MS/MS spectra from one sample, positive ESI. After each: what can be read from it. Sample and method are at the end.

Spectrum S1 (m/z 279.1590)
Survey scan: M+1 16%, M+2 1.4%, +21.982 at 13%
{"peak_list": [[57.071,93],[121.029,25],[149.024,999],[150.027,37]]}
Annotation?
Tentatively Dibutyl phthalate, CCCCOC(=O)c1ccccc1C(=O)OCCCC or a related isomer (C16H22O4, [M+H]+). (p = 0.68). RT = 1.5 min Energy setting: 30.
Chance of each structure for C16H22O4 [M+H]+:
- Dibutyl phthalate, CCCCOC(=O)c1ccccc1C(=O)OCCCC: 0.68
- Diisobutyl phthalate, CC(C)COC(=O)c1ccccc1C(=O)OCC(C)C: 0.09
- other: 0.23
Peaks:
- 57.071 C4H9+
- 149.024 C8H5O3+ loss of C8H18O

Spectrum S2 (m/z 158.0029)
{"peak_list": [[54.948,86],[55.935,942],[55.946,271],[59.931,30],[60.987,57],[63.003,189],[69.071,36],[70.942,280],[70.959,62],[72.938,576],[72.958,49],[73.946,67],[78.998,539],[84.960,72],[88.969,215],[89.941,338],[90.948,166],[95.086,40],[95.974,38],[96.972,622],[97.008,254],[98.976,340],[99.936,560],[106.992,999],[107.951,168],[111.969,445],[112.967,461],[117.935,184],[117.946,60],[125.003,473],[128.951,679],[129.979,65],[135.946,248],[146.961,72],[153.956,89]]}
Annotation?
Likely inorganic or metal-containing ion. (p = 0.80) The spectrum may be mixed. RT = 1.5 min Energy setting: 30.

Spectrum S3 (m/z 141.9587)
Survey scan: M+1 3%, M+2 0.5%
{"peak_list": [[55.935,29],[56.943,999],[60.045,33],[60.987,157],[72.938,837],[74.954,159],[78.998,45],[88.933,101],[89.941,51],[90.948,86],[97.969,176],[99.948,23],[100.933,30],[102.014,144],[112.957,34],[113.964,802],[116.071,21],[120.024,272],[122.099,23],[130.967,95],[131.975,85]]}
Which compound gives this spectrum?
Likely inorganic or metal-containing ion. (p = 0.80). RT = 1.6 min Energy setting: 30.

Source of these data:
Source: Homo sapiens
MS platform: Thermo Q Exactive Orbitrap
Time: 24 h
Material: cultured cells
Strain: 5637 bladder cancer cell line
Method: positive mode, reversed phase
Sample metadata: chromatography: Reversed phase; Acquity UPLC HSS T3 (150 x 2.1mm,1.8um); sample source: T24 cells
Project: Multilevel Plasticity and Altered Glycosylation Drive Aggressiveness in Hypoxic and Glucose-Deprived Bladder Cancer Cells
